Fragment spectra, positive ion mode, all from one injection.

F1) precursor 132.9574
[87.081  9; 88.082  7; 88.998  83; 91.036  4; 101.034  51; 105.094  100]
Reads as inorganic or metal-containing ion. A better scan would help confirm this. Estimated probability 0.68. RT 10.6 min.

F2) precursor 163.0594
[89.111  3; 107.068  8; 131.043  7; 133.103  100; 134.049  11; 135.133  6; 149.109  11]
Ion formula probably C6H11O5+. A better scan would help confirm this. Some main peaks are unassigned, so the spectrum may be mixed. RT 10.6 min.

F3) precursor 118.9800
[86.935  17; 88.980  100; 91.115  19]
Reads as inorganic or metal-containing ion. Estimated probability 0.65. RT 10.6 min.

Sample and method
Organism or sample type: Homo sapiens
Mass spectrometer: LTQ Orbitrap Velos (Thermo Scientific)
Preparation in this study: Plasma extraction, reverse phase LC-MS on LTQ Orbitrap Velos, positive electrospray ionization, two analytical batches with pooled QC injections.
Material: maternal plasma
Dataset: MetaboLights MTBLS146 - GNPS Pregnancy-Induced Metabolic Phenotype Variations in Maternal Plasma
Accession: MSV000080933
